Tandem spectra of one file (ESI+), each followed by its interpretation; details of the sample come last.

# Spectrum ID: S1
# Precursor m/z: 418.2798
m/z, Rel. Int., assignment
79.055, 76, C6H7+
81.035, 56, 
85.028, 246, C4H5O2+
95.085, 91, C7H11+
97.065, 67, C6H9O+
99.080, 235, C6H11O+
113.060, 116, C6H9O2+
119.087, 56, 
125.060, 101, C7H9O2+
127.113, 99, 
141.128, 328, C9H17O+
144.103, 186, C7H14NO2+
149.133, 58, C11H17+
155.106, 246, 
159.118, 67, C12H15+
161.132, 62, C12H17+
169.125, 127, 
175.148, 323, C13H19+
179.144, 51, C12H19O+
193.158, 750, C13H21O+
194.163, 169, 
195.140, 242, 
197.157, 61, 
203.143, 69, C14H19O+
221.154, 416, C14H21O2+
222.156, 71, 
237.150, 84, 
239.164, 189, C14H23O3+
240.168, 53, 
321.173, 53, 
396.136, 90, 
400.143, 70, 
400.267, 289, 
401.273, 92, 
416.263, 368, 
418.279, 999, C21H40NO7+ (precursor)
//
C21H40NO7+; most likely C21H39NO7 as [M+H]+. No structure assigned. Likely class: Fatty Acyls. Confidence 0.79. RT 3.7 min.

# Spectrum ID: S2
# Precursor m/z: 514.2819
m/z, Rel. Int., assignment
105.069, 70, 
120.080, 77, 
121.102, 66, C9H13+
126.022, 242, C2H8NO3S+
143.085, 83, C11H11+
148.004, 299, 
155.083, 67, 
157.101, 125, C12H13+
183.116, 87, 
185.133, 92, C14H17+
197.134, 91, 
199.149, 60, C15H19+
208.063, 190, C7H14NO4S+
209.130, 228, 
210.139, 60, 
211.146, 94, 
215.142, 114, 
225.163, 134, 
227.141, 207, 
228.148, 59, 
235.148, 73, C18H19+
251.182, 69, 
253.161, 130, 
271.060, 68, C15H11O5+
275.177, 74, 
317.224, 249, 
318.231, 124, 
326.139, 64, 
335.237, 999, C24H31O+
336.243, 263, 
354.139, 56, C17H24NO5S+
456.167, 111, 
460.250, 517, C23H40O7S+•
461.261, 205, C26H39NO4S+•
462.255, 59, 
478.266, 134, 
//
[M+H]+ of C26H43NO7S; a weak lead is CC(CCC(=O)NCCS(=O)(=O)O)C1CCC2C3C(O)CC4CC(=O)CCC4(C)C3CC(O)C12C or something close to it. Likely class: Steroids and steroid derivatives. This scan alone may not settle the call. Confidence 0.51. RT 3.7 min.
Candidates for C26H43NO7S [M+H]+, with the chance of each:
  7-oxo-taurodeoxycholate, CC(CCC(=O)NCCS(=O)(=O)O)C1CCC2C3C(=O)CC4CC(O)CCC4(C)C3CC(O)C12C: 29%
  CC(CCC(=O)NCCS(=O)(=O)O)C1CCC23C4C(CC(O)C12C)C1(C)CCC(O)CC1CC43O: 6%
  CC(CCC(=O)NCCS(=O)(=O)O)C1CCC2C3C(O)CC4CC(=O)CCC4(C)C3CC(O)C12C: 5%
  CC(CCC(=O)NCCS(=O)(=O)O)C1CCC2C3C(=CC(O)C12C)C1(C)CCC(O)CC1CC3O: 4%
  not listed: 56%

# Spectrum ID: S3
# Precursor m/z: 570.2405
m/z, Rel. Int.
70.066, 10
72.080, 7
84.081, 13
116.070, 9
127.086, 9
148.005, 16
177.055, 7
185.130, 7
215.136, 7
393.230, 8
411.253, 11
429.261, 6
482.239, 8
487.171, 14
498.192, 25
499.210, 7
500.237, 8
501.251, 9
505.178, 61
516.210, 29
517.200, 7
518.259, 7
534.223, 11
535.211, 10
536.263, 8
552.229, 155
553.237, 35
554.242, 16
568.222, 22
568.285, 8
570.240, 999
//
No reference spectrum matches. Formula: undetermined. Losses from the precursor: 3 H2O to 516.210. Low-mass fragments fit 84.081 C5H10N+. RT 3.8 min.

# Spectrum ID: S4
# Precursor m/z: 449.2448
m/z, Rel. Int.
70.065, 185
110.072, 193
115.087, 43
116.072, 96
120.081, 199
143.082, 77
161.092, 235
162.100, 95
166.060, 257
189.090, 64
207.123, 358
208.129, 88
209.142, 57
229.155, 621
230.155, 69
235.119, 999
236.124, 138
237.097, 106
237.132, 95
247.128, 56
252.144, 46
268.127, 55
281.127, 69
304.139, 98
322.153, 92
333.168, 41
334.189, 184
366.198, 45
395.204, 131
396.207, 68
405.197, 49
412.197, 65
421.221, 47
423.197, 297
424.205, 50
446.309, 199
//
Reads as magnesium adduct ion (MgC17H37N4O8+). Confidence 0.81. RT 3.8 min.

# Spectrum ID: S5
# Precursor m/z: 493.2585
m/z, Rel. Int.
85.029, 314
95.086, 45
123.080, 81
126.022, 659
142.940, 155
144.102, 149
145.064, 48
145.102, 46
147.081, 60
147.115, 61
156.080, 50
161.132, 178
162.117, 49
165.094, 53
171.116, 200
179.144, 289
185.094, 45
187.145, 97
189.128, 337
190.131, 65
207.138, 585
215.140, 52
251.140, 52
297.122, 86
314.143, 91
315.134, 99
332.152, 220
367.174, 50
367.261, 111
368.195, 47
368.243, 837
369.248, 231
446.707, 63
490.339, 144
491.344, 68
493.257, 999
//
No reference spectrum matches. Formula candidates: C22H41N2O8S+ (81% of fragment height). Low-mass fragments fit 161.132 C12H17+, 145.102 C11H13+, 95.086 C7H11+, 85.029 C4H5O2+. RT 3.8 min.

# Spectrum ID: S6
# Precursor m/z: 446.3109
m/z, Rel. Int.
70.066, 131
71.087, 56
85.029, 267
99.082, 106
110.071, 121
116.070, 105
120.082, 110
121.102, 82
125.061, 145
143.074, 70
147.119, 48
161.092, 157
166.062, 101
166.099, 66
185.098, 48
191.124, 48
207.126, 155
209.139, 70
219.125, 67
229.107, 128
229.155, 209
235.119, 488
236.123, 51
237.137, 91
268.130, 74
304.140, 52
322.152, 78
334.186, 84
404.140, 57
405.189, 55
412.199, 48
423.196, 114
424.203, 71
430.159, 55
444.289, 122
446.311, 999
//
Ion formula probably C23H44NO7+. This scan alone may not settle the call. RT 3.8 min.

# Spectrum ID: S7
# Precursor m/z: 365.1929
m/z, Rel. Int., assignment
81.071, 34, 
84.081, 503, C5H10N+
87.028, 40, 
95.086, 210, C7H11+
107.087, 48, 
123.081, 999, C8H11O+
124.085, 91, 
126.021, 125, 
129.071, 34, 
130.087, 378, C6H12NO2+
131.089, 46, 
147.115, 173, 
163.149, 50, C12H19+
171.083, 452, C9H15OS+
172.087, 40, 
173.076, 34, 
195.175, 33, 
205.159, 47, C14H21O+
206.152, 67, 
219.087, 331, C10H19OS2+
220.089, 48, 
254.157, 257, C14H24NOS+
255.166, 33, 
317.190, 147, C15H29N2O3S+ (loss of CH4S)
318.195, 31, 
//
C16H33N2O3S2+; most likely C16H32N2O3S2 as [M+H]+. No structure assigned. Likely class: Carboxylic acids and derivatives. Confidence 0.76. RT 3.9 min.
Candidates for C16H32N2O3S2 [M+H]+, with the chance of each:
  CSCCC(CCCCC(=O)NCCCCC(N)C(=O)O)SC (in silico): 18%
  not listed: 82%

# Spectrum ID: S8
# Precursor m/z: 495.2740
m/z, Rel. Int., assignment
85.029, 263, C4H5O2+
97.065, 34, 
109.103, 34, 
120.081, 48, C8H10N+
121.102, 46, C9H13+
125.097, 44, 
126.023, 547, C2H8NO3S+
144.102, 109, C7H14NO2+
157.104, 58, 
162.056, 65, C9H8NO2+
162.112, 118, C7H16NO3+
163.149, 286, C12H19+
164.155, 55, 
180.174, 36, C12H22N+
181.160, 180, C12H21O+
182.161, 55, 
199.170, 49, C12H23O2+
209.154, 102, C13H21O2+
226.180, 36, C13H24NO2+
227.165, 146, C13H23O3+
245.177, 162, C16H23NO+•
246.176, 43, 
283.191, 192, C16H27O4+
284.196, 56, 
288.158, 46, 
306.170, 49, 
311.183, 91, C12H27N2O7+
316.159, 242, C15H26NO4S+
317.160, 39, C15H25O7+
334.165, 115, 
335.235, 36, C19H31N2O3+
369.275, 109, C20H37N2O4+
370.260, 858, C20H36NO5+
371.263, 288, 
372.270, 34, 
495.274, 999, C22H43N2O8S+ (precursor)
//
C22H43N2O8S+; most likely C22H42N2O8S as [M+H]+. No structure assigned. Confidence 0.86. RT 3.9 min.
Candidates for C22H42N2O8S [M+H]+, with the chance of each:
  C[N+](C)(C)CC(CC(=O)[O-])OC(=O)CCCCCCCCCCCC(=O)NCCS(=O)(=O)O (in silico): 21%
  not listed: 79%

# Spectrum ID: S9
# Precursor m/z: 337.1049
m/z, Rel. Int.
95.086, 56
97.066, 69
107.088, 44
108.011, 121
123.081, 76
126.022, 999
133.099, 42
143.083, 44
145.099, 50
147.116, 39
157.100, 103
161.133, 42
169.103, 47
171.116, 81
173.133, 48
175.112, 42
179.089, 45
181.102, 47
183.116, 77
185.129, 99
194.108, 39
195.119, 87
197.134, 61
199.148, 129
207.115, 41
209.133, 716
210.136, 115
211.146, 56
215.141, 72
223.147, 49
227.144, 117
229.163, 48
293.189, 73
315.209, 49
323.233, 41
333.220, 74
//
Reads as siloxane background ion. This scan alone may not settle the call. Confidence 0.93. RT 4.0 min.

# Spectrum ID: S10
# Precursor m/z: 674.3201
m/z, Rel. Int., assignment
126.022, 86, C2H8NO3S+
209.133, 616, C16H17+
210.136, 110, 
227.144, 75, C16H19O+
315.211, 86, C24H27+
333.222, 574, C24H29O+
334.225, 156, 
351.232, 528, C24H31O2+
352.236, 156, 
369.242, 72, C24H33O3+
458.237, 144, 
459.239, 42, 
476.247, 999, 
477.250, 300, 
478.250, 98, 
494.257, 271, C26H40NO6S+
495.260, 94, 
512.267, 104, C26H42NO7S+
513.269, 34, 
//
Ion formula probably C32H52NO12S+. Confidence 0.59. RT 4.0 min.
Candidates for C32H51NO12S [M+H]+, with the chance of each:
  CC(CCC(=O)NCCS(=O)(=O)O)C1CCC2C3C(O)CC4=CC(=O)CCC4(C)C3CC(OC3OC(CO)C(O)C(O)C3O)C12C (in silico): 8%
  CC(CCC(=O)NCCS(=O)(=O)O)C1CCC2C3C(OC4OC(CO)C(O)C(O)C4O)CC4=CC(=O)CCC4(C)C3CC(O)C12C (in silico): 4%
  not listed: 88%

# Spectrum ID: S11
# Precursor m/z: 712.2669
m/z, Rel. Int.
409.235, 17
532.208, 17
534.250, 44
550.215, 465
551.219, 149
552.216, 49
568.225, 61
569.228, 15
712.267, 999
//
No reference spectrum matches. Formula: undetermined. Losses from the precursor: C6H10O5 to 550.215. RT 4.0 min.

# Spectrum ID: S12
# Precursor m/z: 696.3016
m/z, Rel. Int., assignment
148.004, 386, 
209.133, 103, 
210.135, 32, 
333.221, 89, 
334.225, 37, 
351.233, 98, 
373.215, 80, 
391.224, 85, C24H32NaO3+
409.235, 831, C24H34NaO4+
410.237, 228, 
411.241, 33, 
476.246, 187, 
477.249, 52, 
478.251, 47, 
494.254, 48, 
498.228, 333, 
499.232, 99, 
516.238, 117, C26H39NNaO6S+
517.241, 30, 
534.249, 999, C26H41NNaO7S+
535.252, 320, 
536.252, 79, 
550.213, 67, 
571.289, 131, C30H44NaO9+
572.292, 47, 
696.300, 66, C32H51NNaO12S+ (precursor)
//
Ion formula probably C32H51NNaO12S+. Confidence 0.69. RT 4.0 min.
Candidates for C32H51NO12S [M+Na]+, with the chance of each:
  CC(CCC(=O)NCCS(=O)(=O)O)C1CCC2C3C(O)CC4=CC(=O)CCC4(C)C3CC(OC3OC(CO)C(O)C(O)C3O)C12C (in silico): 12%
  CC(CCC(=O)NCCS(=O)(=O)O)C1CCC2C3C(OC4OC(CO)C(O)C(O)C4O)CC4=CC(=O)CCC4(C)C3CC(O)C12C (in silico): 3%
  not listed: 85%

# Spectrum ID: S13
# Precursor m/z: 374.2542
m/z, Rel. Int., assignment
69.069, 30, 
79.054, 59, C6H7+
81.071, 43, 
83.086, 54, C6H11+
85.028, 127, C4H5O2+
85.100, 21, 
91.055, 23, 
93.072, 69, 
95.086, 44, C7H11+
97.066, 89, C6H9O+
107.086, 133, C8H11+
108.090, 26, 
109.101, 35, C8H13+
111.083, 34, 
111.116, 21, 
113.095, 35, 
127.113, 223, C8H15O+
128.115, 26, 
133.103, 40, 
135.081, 36, C9H11O+
135.117, 604, C10H15+
136.121, 52, 
144.102, 116, C7H14NO2+
145.050, 27, C6H9O4+
149.128, 23, 
153.128, 232, C10H17O+
167.146, 33, 
171.138, 141, C10H19O2+
195.136, 65, 
213.073, 28, 
213.152, 32, 
279.155, 23, 
297.171, 133, C16H25O5+ (loss of C3H11NO)
356.117, 28, 
357.117, 21, 
374.253, 999, C19H36NO6+ (precursor)
//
C19H36NO6+; most likely C19H35NO6 as [M+H]+. No structure assigned. Confidence 0.80. RT 4.0 min.
Candidates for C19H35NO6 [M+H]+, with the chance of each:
  CCCCCC(O)C1CCC(CC(=O)OC(CC(=O)[O-])C[N+](C)(C)C)O1 (in silico): 12%
  not listed: 88%

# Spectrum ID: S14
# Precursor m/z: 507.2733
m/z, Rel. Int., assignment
81.071, 30, 
85.029, 130, C4H5O2+
91.055, 28, 
93.070, 29, 
95.085, 30, 
108.011, 34, 
109.102, 40, C8H13+
111.044, 32, 
111.080, 40, C7H11O+
119.086, 104, C9H11+
121.101, 33, 
123.082, 36, 
126.022, 419, C2H8NO3S+
128.017, 46, C5H6NOS+
137.097, 117, C9H13O+
144.102, 176, C7H14NO2+
161.131, 50, 
162.113, 69, C7H16NO3+
175.148, 146, C13H19+
176.152, 29, 
185.133, 161, C14H17+
193.158, 62, C13H21O+
203.144, 231, C14H19O+
204.148, 42, 
221.153, 476, C14H21O2+
222.157, 83, 
323.184, 44, C18H27O5+
328.156, 61, 
346.170, 71, C16H28NO5S+
381.275, 176, C21H37N2O4+
382.260, 937, C21H36NO5+
383.262, 241, 
507.273, 999, C23H43N2O8S+ (precursor)
//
Ion formula probably C23H43N2O8S+. Confidence 0.51. RT 4.1 min.

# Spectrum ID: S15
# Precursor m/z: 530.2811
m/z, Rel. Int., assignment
126.022, 385, C2H8NO3S+
148.004, 999, 
199.147, 83, 
208.064, 232, C7H14NO4S+
209.133, 965, C16H17+
210.135, 151, 
211.147, 107, C16H19+
213.165, 93, C16H21+
227.143, 212, C16H19O+
228.146, 69, 
241.159, 76, C17H21O+
253.159, 108, C18H21O+
315.213, 142, C24H27+
317.226, 84, C24H29+
333.221, 567, C24H29O+
334.225, 123, 
335.236, 507, C24H31O+
336.239, 108, 
351.232, 496, C24H31O2+
352.234, 133, 
353.248, 175, C24H33O2+
369.244, 76, C24H33O3+
370.167, 71, C18H28NO5S+
373.213, 198, 
391.225, 149, 
409.236, 963, 
410.239, 67, 
458.239, 208, C26H36NO4S+ (loss of H8O4)
460.252, 442, 
461.256, 90, 
462.262, 78, 
476.246, 671, C26H38NO5S+ (loss of 3 H2O)
477.245, 190, 
478.258, 341, 
494.256, 103, C26H40NO6S+ (loss of 2 H2O)
498.226, 170, 
//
Ion formula probably C26H44NO8S+. This ion alone may not settle the call. Confidence 0.70. RT 4.1 min.

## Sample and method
Source: Acinonyx jubatus
Acquired on: maXis
Treatment: beef-only diet
Method: C18 UHPLC, maXis Q-TOF, positive mode
Material: feces
Extract: 50% methanol
Dataset: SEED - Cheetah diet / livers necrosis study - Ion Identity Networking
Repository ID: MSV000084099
